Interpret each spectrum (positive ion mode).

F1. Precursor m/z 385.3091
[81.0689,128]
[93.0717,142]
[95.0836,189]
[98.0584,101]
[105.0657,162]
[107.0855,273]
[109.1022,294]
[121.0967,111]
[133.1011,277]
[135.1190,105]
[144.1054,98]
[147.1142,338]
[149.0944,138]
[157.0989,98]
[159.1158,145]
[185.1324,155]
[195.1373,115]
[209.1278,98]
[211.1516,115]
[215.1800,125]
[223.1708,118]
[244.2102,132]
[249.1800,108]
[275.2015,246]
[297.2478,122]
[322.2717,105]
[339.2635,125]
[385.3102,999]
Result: The ion is C26H41O2+. Eluted at 333 s.

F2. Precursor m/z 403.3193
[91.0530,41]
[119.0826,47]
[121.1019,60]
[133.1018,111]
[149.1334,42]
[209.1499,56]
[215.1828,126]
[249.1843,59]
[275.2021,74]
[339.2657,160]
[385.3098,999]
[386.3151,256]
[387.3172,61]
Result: The ion is C26H43O3+. This scan alone may not settle the call. Eluted at 335 s.
Peak assignments: 385.3098 = C26H41O2+ (H2O lost) | 249.1843 = C16H25O2+ (C10H18O lost) | 133.1018 = C10H13+

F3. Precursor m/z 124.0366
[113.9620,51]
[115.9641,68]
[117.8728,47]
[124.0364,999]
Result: Likely inorganic or metal-containing ion. This scan alone may not settle the call. Eluted at 357 s.

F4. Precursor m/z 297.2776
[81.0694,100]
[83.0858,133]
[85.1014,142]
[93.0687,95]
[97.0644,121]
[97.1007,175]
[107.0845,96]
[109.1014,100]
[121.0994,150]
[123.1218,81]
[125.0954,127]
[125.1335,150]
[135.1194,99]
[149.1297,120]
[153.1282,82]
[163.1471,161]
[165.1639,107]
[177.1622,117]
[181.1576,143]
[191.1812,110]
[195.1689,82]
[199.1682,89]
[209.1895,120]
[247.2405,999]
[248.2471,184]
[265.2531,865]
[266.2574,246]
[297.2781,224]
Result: C19H37O2+; most likely C19H36O2 as [M+H]+. No structure assigned. Likely class: Fatty Acyls. Eluted at 392 s.
Peak assignments: 297.2781 = C19H37O2+ precursor | 247.2405 = C18H31+ (CH6O2 lost) | 209.1895 = C14H25O+ (C5H12O lost) | 199.1682 = C12H23O2+ (C7H14 lost) | 181.1576 = C12H21O+ (C7H16O lost) | 165.1639 = C12H21+ (C7H16O2 lost) | 163.1471 = C12H19+ (C7H18O2 lost) | 125.0954 = C8H13O+ (C11H24O lost) | 109.1014 = C8H13+ (C11H24O2 lost) | 107.0845 = C8H11+ (C11H26O2 lost) | 97.1007 = C7H13+ | 97.0644 = C6H9O+ | 93.0687 = C7H9+ | 85.1014 = C6H13+ | 83.0858 = C6H11+ | 81.0694 = C6H9+

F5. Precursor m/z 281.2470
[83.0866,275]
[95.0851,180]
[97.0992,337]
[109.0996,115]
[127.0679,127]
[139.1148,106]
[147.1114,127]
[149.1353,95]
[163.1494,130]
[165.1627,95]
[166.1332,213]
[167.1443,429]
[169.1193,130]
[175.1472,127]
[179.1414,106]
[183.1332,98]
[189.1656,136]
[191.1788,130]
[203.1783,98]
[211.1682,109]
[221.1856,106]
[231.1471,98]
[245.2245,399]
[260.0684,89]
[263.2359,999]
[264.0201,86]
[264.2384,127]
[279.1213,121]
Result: Probably FA 18:2, C18H32O2, as [M+H]+. Eluted at 393 s.

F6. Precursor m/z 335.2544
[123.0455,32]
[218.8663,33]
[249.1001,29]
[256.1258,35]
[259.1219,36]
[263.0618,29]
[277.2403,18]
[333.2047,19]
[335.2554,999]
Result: Best ion formula, uncertain: C19H36NaO3+. Another ion of the same compound would help confirm this. Eluted at 402 s.

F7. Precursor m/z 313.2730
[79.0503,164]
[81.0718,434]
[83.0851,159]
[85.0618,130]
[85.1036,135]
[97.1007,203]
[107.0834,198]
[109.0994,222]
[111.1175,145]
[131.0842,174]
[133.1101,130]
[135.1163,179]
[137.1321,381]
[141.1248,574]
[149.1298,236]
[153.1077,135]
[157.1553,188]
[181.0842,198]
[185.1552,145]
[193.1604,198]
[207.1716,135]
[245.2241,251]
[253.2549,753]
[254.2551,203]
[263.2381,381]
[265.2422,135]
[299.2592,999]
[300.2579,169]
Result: Best ion formula, uncertain: C19H37O3+. Some main peaks are unassigned, so the spectrum may be mixed. Eluted at 402 s.

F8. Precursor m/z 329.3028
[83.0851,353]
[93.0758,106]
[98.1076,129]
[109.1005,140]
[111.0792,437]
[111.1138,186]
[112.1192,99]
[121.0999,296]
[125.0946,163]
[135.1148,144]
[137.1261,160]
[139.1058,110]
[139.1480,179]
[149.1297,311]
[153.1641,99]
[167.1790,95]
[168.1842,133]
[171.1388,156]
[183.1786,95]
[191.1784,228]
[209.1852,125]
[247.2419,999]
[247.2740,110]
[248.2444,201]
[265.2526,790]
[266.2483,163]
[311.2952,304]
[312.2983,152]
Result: Small ions: 167.1790 C12H23+, 109.1005 C8H13+, 83.0851 C6H11+. Eluted at 411 s.

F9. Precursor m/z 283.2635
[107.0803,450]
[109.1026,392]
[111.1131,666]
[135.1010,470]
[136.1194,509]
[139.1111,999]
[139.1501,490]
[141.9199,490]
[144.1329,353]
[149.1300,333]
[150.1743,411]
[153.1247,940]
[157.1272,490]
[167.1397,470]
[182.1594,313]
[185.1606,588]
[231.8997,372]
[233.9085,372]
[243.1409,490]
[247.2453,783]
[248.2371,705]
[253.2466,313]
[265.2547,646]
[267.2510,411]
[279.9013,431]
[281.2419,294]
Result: Best ion formula, uncertain: C18H35O2+. This scan alone may not settle the call. Some main peaks are unassigned, so the spectrum may be mixed. Eluted at 420 s.

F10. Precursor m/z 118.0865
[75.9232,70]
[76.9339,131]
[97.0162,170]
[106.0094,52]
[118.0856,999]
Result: Best ion formula, uncertain: C5H12NO2+. This scan alone may not settle the call. Eluted at 421 s.

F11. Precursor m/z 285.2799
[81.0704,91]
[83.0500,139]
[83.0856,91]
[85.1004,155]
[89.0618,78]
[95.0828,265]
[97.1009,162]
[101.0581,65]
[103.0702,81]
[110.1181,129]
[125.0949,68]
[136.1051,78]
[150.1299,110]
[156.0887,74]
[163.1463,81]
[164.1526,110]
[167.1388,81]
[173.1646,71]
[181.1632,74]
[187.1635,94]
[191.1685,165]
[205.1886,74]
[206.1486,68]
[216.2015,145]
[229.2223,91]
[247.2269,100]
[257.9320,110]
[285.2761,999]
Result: Small ions: 97.1009 C7H13+, 83.0856 C6H11+. Eluted at 452 s.

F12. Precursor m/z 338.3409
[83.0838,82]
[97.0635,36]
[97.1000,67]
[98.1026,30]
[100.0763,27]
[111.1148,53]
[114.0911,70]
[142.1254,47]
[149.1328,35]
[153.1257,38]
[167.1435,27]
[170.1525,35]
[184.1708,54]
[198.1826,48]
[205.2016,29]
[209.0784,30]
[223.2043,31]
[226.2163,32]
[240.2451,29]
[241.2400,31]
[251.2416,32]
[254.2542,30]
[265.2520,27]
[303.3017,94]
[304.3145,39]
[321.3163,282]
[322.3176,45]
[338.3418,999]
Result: The ion is C22H44NO+. Eluted at 468 s.

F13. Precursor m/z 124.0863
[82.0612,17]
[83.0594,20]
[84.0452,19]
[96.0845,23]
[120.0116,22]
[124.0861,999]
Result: The ion is C6H10N3+. This scan alone may not settle the call. Eluted at 541 s.

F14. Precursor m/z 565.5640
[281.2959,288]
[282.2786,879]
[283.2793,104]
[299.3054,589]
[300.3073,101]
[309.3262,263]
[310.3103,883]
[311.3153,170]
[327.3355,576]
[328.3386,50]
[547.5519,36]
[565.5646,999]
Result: [M+H]+ of C36H72N2O2; probably N-[2-(hexadecanoylamino)ethyl]octadecanamide, CCCCCCCCCCCCCCCCCC(=O)NCCNC(=O)CCCCCCCCCCCCCCC or a near isomer. Likely class: Fatty Acyls. Eluted at 572 s.
Peak assignments: 565.5646 = C36H73N2O2+ precursor | 327.3355 = C20H43N2O+ | 310.3103 = C20H40NO+ | 309.3262 = C20H41N2+ | 299.3054 = C18H39N2O+ | 282.2786 = C18H36NO+
Structure candidates for C36H72N2O2 [M+H]+, most likely first: N-[2-(hexadecanoylamino)ethyl]octadecanamide, CCCCCCCCCCCCCCCCCC(=O)NCCNC(=O)CCCCCCCCCCCCCCC: 0.72 | something else: 0.28

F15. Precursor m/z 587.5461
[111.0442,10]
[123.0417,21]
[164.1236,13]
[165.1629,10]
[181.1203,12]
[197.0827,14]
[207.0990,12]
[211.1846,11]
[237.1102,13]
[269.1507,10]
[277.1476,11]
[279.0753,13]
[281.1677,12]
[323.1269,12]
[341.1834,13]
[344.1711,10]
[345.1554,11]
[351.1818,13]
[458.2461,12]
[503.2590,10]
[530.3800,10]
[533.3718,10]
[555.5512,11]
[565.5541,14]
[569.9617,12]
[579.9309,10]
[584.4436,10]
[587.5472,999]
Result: The ion is C36H72N2NaO2+. Another ion of the same compound would help confirm this. Eluted at 574 s.

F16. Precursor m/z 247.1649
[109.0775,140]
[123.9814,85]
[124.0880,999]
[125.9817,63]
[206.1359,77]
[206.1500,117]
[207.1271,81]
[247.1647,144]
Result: The ion at 124.0880 would be the monomer if this is a proton-bound dimer. Formula candidates: C11H23N2O4+ 0.12. Eluted at 599 s.

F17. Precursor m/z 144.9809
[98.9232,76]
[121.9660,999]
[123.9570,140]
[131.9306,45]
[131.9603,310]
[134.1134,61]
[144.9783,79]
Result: Likely inorganic or metal-containing ion. Eluted at 600 s.

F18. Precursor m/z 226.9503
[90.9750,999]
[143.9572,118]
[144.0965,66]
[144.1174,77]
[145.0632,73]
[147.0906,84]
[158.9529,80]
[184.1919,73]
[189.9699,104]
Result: Reads as salt cluster ion (C3HO4F3Na3+). This scan alone may not settle the call. Eluted at 601 s.

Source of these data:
Source: Homo sapiens
Instrument: maXis
Study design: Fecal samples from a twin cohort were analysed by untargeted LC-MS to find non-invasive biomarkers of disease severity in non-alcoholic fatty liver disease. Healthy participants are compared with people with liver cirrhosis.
This injection: clinical group: healthy; method: reverse phase C18, ESI positive, maXis II; material: feces; extract: methanol-water (1:1)
Project: twin study
Accession: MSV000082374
